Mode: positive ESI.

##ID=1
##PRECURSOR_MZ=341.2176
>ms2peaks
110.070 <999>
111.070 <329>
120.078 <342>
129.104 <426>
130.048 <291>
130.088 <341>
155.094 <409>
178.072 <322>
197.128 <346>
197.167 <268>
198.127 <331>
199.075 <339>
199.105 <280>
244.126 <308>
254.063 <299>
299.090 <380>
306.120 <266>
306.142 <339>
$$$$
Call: Tentative composition C16H29N4O4+. Another ion of the same compound would help confirm this. Retention time: 2.5 min.
Peak assignments: 110.070 = C5H8N3+; 120.078 = C3H10N3O2+; 129.104 = C6H13N2O+; 130.088 = C6H12NO2+; 155.094 = C6H11N4O+ (loss of C10H18O3); 197.128 = C10H17N2O2+ (loss of C6H12N2O2); 197.167 = C11H21N2O+ (loss of C5H8N2O3); 198.127 = C14H16N+ (loss of C2H13N3O4)

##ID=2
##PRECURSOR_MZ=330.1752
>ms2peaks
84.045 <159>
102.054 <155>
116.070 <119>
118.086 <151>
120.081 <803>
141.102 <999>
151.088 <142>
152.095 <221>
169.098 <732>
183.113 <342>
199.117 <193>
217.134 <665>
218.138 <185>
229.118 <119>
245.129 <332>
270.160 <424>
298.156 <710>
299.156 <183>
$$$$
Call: Small ions: 118.086 C5H12NO2+, 116.070 C5H10NO2+, 102.054 C4H8NO2+, 84.045 C4H6NO+. Possible markers: 84.045 (glutamate or glutamine fragment). No formula scored well. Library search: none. Retention time: 3.6 min.

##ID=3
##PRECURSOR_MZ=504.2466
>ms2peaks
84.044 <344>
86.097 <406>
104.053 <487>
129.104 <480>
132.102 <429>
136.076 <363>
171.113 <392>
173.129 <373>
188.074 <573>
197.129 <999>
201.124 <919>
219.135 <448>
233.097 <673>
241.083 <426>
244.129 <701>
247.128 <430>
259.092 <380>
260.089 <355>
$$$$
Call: Tentative composition C24H34N5O7+. This spectrum alone may not be enough to confirm it. Retention time: 2.9 min.
Peak assignments: 84.044 = C4H6NO+; 86.097 = C5H12N+; 129.104 = C6H13N2O+; 132.102 = C6H14NO2+; 136.076 = C8H10NO+; 171.113 = C8H15N2O2+; 173.129 = C8H17N2O2+; 197.129 = C10H17N2O2+; 201.124 = C9H17N2O3+; 219.135 = C9H19N2O4+; 233.097 = C17H13O+; 241.083 = C10H13N2O5+; 244.129 = C10H18N3O4+; 247.128 = C10H19N2O5+; 259.092 = C10H15N2O6+

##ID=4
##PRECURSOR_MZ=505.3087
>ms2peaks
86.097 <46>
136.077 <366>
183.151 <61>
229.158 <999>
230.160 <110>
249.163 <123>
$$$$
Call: Tentative formulas, best first: C28H45N2O4S+ 0.09. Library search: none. Retention time: 3.6 min.

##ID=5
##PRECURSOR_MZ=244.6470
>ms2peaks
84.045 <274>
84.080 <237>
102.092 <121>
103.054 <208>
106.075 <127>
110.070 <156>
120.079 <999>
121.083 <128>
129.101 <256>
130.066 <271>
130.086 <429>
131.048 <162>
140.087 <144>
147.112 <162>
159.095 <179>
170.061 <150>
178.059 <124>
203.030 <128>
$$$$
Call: No formula scored well. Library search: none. Retention time: 1.9 min.

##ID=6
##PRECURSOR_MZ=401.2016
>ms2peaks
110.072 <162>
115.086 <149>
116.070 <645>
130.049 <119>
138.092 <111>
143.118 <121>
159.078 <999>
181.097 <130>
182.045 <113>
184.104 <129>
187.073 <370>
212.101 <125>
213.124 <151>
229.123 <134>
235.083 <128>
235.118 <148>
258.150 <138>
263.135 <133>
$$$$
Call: C17H29N4O7+; most likely C17H28N4O7 as [M+H]+. No structure assigned. This scan alone may not settle the call. Retention time: 2.0 min.
Peak assignments: 110.072 = C5H8N3+; 115.086 = C5H11N2O+; 116.070 = C5H10NO2+; 138.092 = C8H12NO+; 143.118 = C7H15N2O+; 159.078 = C6H11N2O3+; 181.097 = C9H13N2O2+; 182.045 = C8H8NO4+; 187.073 = C7H11N2O4+; 212.101 = C9H14N3O3+ (loss of C8H15NO4); 213.124 = C10H17N2O3+ (loss of C7H12N2O4); 229.123 = C15H17O2+ (loss of C2H12N4O5); 235.083 = C9H15O7+ (loss of C8H14N4); 258.150 = C16H20NO2+ (loss of CH9N3O5); 263.135 = C9H19N4O5+ (loss of C8H10O2)

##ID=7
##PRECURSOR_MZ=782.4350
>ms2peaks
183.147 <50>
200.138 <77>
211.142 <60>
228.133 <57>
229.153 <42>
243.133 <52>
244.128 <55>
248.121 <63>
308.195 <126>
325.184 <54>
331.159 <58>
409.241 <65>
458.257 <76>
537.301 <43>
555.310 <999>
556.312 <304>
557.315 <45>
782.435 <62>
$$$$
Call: [M+H]+ of C35H59N9O11; a weak lead is CCC(C)C(NC(=O)C(N)CC(N)=O)C(=O)N1CCCC1C(=O)N1CCCC1C(=O)NC(CC(C)C)C(=O)NC(C(=O)NC(CCC(N)=O)C(=O)O)C(C)O or something close to it. Class: Polypeptides. Retention time: 3.4 min.
Ranked candidates for C35H59N9O11 [M+H]+: CCC(C)C(NC(=O)C(N)CC(N)=O)C(=O)N1CCCC1C(=O)N1CCCC1C(=O)NC(CC(C)C)C(=O)NC(C(=O)NC(CCC(N)=O)C(=O)O)C(C)O: 0.26; something else: 0.74

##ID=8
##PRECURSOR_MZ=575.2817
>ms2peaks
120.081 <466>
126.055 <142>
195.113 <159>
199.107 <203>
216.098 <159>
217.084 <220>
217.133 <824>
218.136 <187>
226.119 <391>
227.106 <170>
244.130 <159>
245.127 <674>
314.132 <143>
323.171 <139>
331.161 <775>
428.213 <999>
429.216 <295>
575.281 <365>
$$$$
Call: Likely NC(=O)CCC(NC(=O)C1CCCN1C(=O)C1CCCN1C(=O)C(N)Cc1ccccc1)C(=O)NC(CO)C(=O)O or a close isomer (C27H38N6O8, [M+H]+). Class: Polypeptides. Retention time: 2.5 min.
Peak assignments: 120.081 = C8H10N+; 126.055 = C6H8NO2+; 195.113 = C10H15N2O2+; 199.107 = C9H15N2O3+; 216.098 = C8H14N3O4+; 217.133 = C13H17N2O+; 226.119 = C10H16N3O3+; 244.130 = C10H18N3O4+; 575.281 = precursor
Ranked candidates for C27H38N6O8 [M+H]+: NC(=O)CCC(NC(=O)C1CCCN1C(=O)C1CCCN1C(=O)C(N)Cc1ccccc1)C(=O)NC(CO)C(=O)O: 0.75; something else: 0.25

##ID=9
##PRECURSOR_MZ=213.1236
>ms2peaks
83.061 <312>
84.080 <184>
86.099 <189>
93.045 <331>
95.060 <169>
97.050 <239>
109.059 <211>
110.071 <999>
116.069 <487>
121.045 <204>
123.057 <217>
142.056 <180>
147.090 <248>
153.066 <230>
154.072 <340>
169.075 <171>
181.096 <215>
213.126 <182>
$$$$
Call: Losses from the precursor: CH4O to 181.096, C5H7NO3 to 84.080. Small ions: 84.080 C5H10N+, 83.061 C4H7N2+. Possible markers: 84.080 (lysine or pipecolate immonium). No formula scored well. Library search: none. Retention time: 2.6 min.

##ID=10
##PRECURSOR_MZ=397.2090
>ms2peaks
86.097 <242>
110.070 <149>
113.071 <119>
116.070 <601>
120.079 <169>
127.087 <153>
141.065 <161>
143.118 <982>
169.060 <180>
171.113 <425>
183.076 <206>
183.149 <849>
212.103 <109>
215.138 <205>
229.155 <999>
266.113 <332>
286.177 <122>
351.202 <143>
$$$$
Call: C18H29N4O6+; most likely C18H28N4O6 as [M+H]+. No structure assigned. Retention time: 3.1 min.
Peak assignments: 86.097 = C5H12N+; 110.070 = C5H8N3+; 113.071 = C5H9N2O+; 116.070 = C5H10NO2+; 120.079 = C8H10N+; 127.087 = C6H11N2O+; 141.065 = C6H9N2O2+; 143.118 = C7H15N2O+; 169.060 = C7H9N2O3+; 171.113 = C8H15N2O2+; 183.076 = C8H11N2O3+; 183.149 = C10H19N2O+; 212.103 = C9H14N3O3+ (loss of C9H15NO3); 215.138 = C10H19N2O3+ (loss of C8H10N2O3); 229.155 = C11H21N2O3+ (loss of C7H8N2O3); 266.113 = C12H16N3O4+ (loss of C6H13NO2); 286.177 = C13H24N3O4+ (loss of C5H5NO2); 351.202 = C17H27N4O4+ (loss of CH2O2)

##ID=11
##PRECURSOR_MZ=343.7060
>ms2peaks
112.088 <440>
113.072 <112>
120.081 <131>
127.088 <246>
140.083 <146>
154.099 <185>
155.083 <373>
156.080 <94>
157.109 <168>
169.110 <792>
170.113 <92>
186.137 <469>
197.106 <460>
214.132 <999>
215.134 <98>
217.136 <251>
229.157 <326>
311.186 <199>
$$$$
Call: Small ions: 113.072 C5H9N2O+. No formula scored well. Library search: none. Retention time: 3.5 min.

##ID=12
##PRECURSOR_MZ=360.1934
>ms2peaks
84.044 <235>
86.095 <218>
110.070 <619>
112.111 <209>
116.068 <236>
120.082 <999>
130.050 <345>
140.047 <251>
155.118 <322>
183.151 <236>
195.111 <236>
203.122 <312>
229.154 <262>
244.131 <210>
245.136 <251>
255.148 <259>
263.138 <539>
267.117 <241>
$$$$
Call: Small ions: 112.111 C7H14N+, 86.095 C5H12N+. Possible markers: 86.095 (leucine or isoleucine immonium). Tentative formulas, best first: C16H30N3O4S+ 0.08. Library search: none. Retention time: 3.6 min.

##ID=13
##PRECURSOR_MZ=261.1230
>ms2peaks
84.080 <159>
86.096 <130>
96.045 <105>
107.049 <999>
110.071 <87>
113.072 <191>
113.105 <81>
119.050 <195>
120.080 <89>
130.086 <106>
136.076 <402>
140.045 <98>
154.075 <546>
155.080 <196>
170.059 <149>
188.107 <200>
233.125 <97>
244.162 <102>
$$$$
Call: Likely cyclo(tyrosyl-prolyl), O=C1NC(Cc2ccc(O)cc2)C(=O)N2CCCC12 or a close isomer (C14H16N2O3, [M+H]+). Class: Carboxylic acids and derivatives. Retention time: 2.4 min.
Peak assignments: 84.080 = C5H10N+ (loss of C9H7NO3); 86.096 = C5H12N+ (loss of C9H5NO3); 96.045 = C5H6NO+ (loss of C9H11NO2); 107.049 = C7H7O+ (loss of C7H10N2O2); 113.072 = C5H9N2O+ (loss of C9H8O2); 119.050 = C8H7O+ (loss of C6H10N2O2); 120.080 = C8H10N+ (loss of C6H7NO3); 130.086 = C6H12NO2+ (loss of C8H5NO); 136.076 = C8H10NO+ (loss of C6H7NO2); 170.059 = C11H8NO+ (loss of C3H9NO2); 188.107 = C12H14NO+ (loss of C2H3NO2)
Ranked candidates for C14H16N2O3 [M+H]+: cyclo(tyrosyl-prolyl), O=C1NC(Cc2ccc(O)cc2)C(=O)N2CCCC12: 0.80; O=C1NC2CCCN(C2=O)C1Cc1ccc(O)cc1: 0.05; something else: 0.15

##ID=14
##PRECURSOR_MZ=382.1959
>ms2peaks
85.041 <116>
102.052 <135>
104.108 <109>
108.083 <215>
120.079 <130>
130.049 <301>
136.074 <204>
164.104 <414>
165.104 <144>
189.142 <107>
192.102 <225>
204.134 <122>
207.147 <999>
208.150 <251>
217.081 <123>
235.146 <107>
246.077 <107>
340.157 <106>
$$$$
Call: Small ions: 104.108 C5H14NO+, 85.041 C3H5N2O+. No formula scored well. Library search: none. Retention time: 2.3 min.

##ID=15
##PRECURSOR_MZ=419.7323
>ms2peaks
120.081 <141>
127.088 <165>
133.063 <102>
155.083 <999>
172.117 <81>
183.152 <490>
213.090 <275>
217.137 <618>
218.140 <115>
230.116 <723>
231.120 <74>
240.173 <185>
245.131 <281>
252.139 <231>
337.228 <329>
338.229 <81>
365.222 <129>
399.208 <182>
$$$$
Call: Small ions: 127.088 C6H11N2O+. No formula scored well. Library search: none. Retention time: 3.6 min.

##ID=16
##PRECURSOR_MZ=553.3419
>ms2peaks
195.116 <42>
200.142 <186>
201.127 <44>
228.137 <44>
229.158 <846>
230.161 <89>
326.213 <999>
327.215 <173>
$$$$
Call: Tentative formulas, best first: C29H50N2O6P+ 0.11. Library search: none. Retention time: 3.6 min.

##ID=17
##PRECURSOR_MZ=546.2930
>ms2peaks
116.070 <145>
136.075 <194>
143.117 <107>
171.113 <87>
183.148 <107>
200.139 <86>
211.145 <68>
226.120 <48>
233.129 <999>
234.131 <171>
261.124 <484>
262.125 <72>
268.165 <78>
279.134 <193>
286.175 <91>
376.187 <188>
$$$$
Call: [M+H]+ of C27H39N5O7; a weak lead is CC(N)C(=O)NC(C(=O)N1CCCC1C(=O)NC(Cc1ccc(O)cc1)C(=O)N1CCCC1C(=O)O)C(C)C or something close to it. Class: Polypeptides. Retention time: 3.2 min.
Peak assignments: 116.070 = C5H10NO2+; 136.075 = C8H10NO+; 143.117 = C7H15N2O+; 171.113 = C8H15N2O2+; 183.148 = C10H19N2O+; 200.139 = C9H18N3O2+; 211.145 = C11H19N2O2+; 226.120 = C10H16N3O3+; 233.129 = C13H17N2O2+; 261.124 = C14H17N2O3+; 279.134 = C14H19N2O4+
Ranked candidates for C27H39N5O7 [M+H]+: CC(N)C(=O)NC(C(=O)N1CCCC1C(=O)NC(Cc1ccc(O)cc1)C(=O)N1CCCC1C(=O)O)C(C)C: 0.62; something else: 0.38

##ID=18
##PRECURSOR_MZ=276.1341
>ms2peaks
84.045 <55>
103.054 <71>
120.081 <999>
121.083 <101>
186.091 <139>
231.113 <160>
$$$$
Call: [M+H]+ of C14H17N3O3; a weak lead is Cyclo(S-Phe-S-Gln), NC(=O)CCC1NC(=O)C(Cc2ccccc2)NC1=O or something close to it. Class: Carboxylic acids and derivatives. Retention time: 1.9 min.
Peak assignments: 84.045 = C4H6NO+ (loss of C10H12N2O2); 103.054 = C8H7+ (loss of C6H11N3O3); 120.081 = C8H10N+ (loss of C6H8N2O3); 186.091 = C12H12NO+ (loss of C2H6N2O2); 231.113 = C13H15N2O2+ (loss of CH3NO)
Ranked candidates for C14H17N3O3 [M+H]+: Cyclo(S-Phe-S-Gln), NC(=O)CCC1NC(=O)C(Cc2ccccc2)NC1=O: 0.66; something else: 0.34

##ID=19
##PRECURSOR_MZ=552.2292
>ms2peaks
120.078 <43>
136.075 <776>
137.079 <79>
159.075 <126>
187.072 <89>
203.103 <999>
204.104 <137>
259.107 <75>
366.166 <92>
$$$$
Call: [M+H]+ of C24H33N5O10; a weak lead is CC(NC(=O)C(N)CC(=O)O)C(=O)NC(Cc1ccc(O)cc1)C(=O)N1CCCC1C(=O)NC(CO)C(=O)O or something close to it. Class: Polypeptides. Retention time: 1.9 min.
Peak assignments: 136.075 = C8H10NO+; 159.075 = C6H11N2O3+; 187.072 = C7H11N2O4+; 203.103 = C8H15N2O4+; 259.107 = C14H15N2O3+
Ranked candidates for C24H33N5O10 [M+H]+: CC(NC(=O)C(N)CC(=O)O)C(=O)NC(Cc1ccc(O)cc1)C(=O)N1CCCC1C(=O)NC(CO)C(=O)O: 0.53; something else: 0.47

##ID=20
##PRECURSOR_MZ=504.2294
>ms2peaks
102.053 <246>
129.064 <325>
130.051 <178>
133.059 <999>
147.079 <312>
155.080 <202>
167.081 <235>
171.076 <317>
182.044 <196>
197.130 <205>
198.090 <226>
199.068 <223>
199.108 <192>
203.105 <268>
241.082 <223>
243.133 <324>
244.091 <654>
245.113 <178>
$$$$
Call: C20H34N5O10+; most likely C20H33N5O10 as [M+H]+. No structure assigned. This scan alone may not settle the call. Retention time: 2.0 min.
Peak assignments: 130.051 = C5H8NO3+; 167.081 = C8H11N2O2+; 171.076 = C7H11N2O3+; 197.130 = C10H17N2O2+; 199.108 = C9H15N2O3+; 241.082 = C10H13N2O5+; 243.133 = C11H19N2O4+; 245.113 = C10H17N2O5+

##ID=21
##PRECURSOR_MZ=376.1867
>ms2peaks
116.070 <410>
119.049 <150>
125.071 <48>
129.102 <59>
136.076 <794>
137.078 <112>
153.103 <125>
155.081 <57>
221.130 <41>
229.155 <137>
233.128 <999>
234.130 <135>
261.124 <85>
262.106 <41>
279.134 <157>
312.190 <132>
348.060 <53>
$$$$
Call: [M+H]+ of C19H25N3O5; a weak lead is Pro-Tyr-Pro, O=C(NC(Cc1ccc(O)cc1)C(=O)N1CCCC1C(=O)O)C1CCCN1 or something close to it. Retention time: 1.9 min.
Peak assignments: 116.070 = C5H10NO2+; 119.049 = C8H7O+; 125.071 = C6H9N2O+; 129.102 = C6H13N2O+; 136.076 = C8H10NO+; 153.103 = C8H13N2O+; 155.081 = C7H11N2O2+; 229.155 = C11H21N2O3+ (loss of C8H5NO2); 233.128 = C13H17N2O2+ (loss of C6H9NO3); 261.124 = C14H17N2O3+ (loss of C5H9NO2); 262.106 = C14H16NO4+ (loss of C5H10N2O); 279.134 = C14H19N2O4+ (loss of C5H7NO)
Ranked candidates for C19H25N3O5 [M+H]+: Pro-Tyr-Pro, O=C(NC(Cc1ccc(O)cc1)C(=O)N1CCCC1C(=O)O)C1CCCN1: 0.61; Tyr-Pro-Pro, NC(Cc1ccc(O)cc1)C(=O)N1CCCC1C(=O)N1CCCC1C(=O)O: 0.08; something else: 0.31

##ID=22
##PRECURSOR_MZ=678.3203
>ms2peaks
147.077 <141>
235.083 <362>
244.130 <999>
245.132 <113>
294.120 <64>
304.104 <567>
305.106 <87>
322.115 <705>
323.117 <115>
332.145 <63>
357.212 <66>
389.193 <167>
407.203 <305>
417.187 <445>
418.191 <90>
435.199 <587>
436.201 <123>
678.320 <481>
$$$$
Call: Tentative composition C29H44N9O10+. Retention time: 2.6 min.
Peak assignments: 147.077 = C5H11N2O3+; 678.320 = precursor

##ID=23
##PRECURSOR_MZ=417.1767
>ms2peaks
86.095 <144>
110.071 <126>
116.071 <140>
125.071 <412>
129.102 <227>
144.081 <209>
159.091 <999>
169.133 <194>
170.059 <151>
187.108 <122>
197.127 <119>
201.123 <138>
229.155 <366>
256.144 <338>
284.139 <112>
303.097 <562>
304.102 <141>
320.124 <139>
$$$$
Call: Likely O=C(O)CC(NC(=O)C(Cc1c[nH]c2ccccc12)NC(=O)C1CCCN1)C(=O)O or a close isomer (C20H24N4O6, [M+H]+). Retention time: 2.7 min.
Peak assignments: 86.095 = C5H12N+; 110.071 = C5H8N3+; 116.071 = C5H10NO2+; 125.071 = C6H9N2O+; 129.102 = C6H13N2O+; 144.081 = C10H10N+; 159.091 = C10H11N2+; 169.133 = C9H17N2O+; 170.059 = C11H8NO+; 187.108 = C8H15N2O3+; 201.123 = C9H17N2O3+; 256.144 = C15H18N3O+ (loss of C5H7NO5); 284.139 = C16H18N3O2+ (loss of C4H7NO4); 303.097 = C15H15N2O5+ (loss of C5H10N2O); 320.124 = C15H18N3O5+ (loss of C5H7NO)
Ranked candidates for C20H24N4O6 [M+H]+: O=C(O)CC(NC(=O)C(Cc1c[nH]c2ccccc12)NC(=O)C1CCCN1)C(=O)O: 0.72; something else: 0.28

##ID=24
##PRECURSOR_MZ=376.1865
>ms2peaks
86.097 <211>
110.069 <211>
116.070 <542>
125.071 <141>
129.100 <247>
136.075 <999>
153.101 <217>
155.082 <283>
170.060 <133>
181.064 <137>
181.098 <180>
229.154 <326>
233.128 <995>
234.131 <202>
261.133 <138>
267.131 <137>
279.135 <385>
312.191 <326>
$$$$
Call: [M+H]+ of C19H25N3O5; a weak lead is Pro-Tyr-Pro, O=C(NC(Cc1ccc(O)cc1)C(=O)N1CCCC1C(=O)O)C1CCCN1 or something close to it. This scan alone may not settle the call. Retention time: 2.4 min.
Peak assignments: 86.097 = C5H12N+; 116.070 = C5H10NO2+; 125.071 = C6H9N2O+; 136.075 = C8H10NO+; 153.101 = C8H13N2O+; 155.082 = C7H11N2O2+; 170.060 = C11H8NO+; 181.064 = C13H9O+ (loss of C6H17N3O4); 181.098 = C9H13N2O2+ (loss of C10H13NO3); 229.154 = C11H21N2O3+ (loss of C8H5NO2); 233.128 = C13H17N2O2+ (loss of C6H9NO3); 279.135 = C14H19N2O4+ (loss of C5H7NO)
Ranked candidates for C19H25N3O5 [M+H]+: Pro-Tyr-Pro, O=C(NC(Cc1ccc(O)cc1)C(=O)N1CCCC1C(=O)O)C1CCCN1: 0.23; Tyr-Pro-Pro, NC(Cc1ccc(O)cc1)C(=O)N1CCCC1C(=O)N1CCCC1C(=O)O: 0.03; something else: 0.74

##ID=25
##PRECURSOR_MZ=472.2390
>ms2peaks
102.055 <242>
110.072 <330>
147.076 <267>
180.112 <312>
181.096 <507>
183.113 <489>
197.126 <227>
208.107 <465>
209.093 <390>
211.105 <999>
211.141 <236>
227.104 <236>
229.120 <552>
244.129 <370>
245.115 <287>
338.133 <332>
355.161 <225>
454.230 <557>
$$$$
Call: Tentative composition C20H34N5O8+. This scan alone may not settle the call. Retention time: 2.0 min.
Peak assignments: 102.055 = C4H8NO2+; 110.072 = C5H8N3+; 147.076 = C5H11N2O3+; 180.112 = C9H14N3O+; 181.096 = C9H13N2O2+; 183.113 = C9H15N2O2+; 208.107 = C10H14N3O2+; 209.093 = C10H13N2O3+; 211.105 = C5H15N4O5+; 211.141 = C6H19N4O4+; 227.104 = C10H15N2O4+; 244.129 = C10H18N3O4+; 355.161 = C15H23N4O6+ (loss of C5H11NO2); 454.230 = C20H32N5O7+ (loss of H2O)

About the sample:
Source given for the study: environmental samples
Instrument: maXis
Preparation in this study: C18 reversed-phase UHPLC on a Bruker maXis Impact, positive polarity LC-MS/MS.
Material: bacterial isolate
Setting: cave
Project: Cave Bacteria Metabolic Profiling
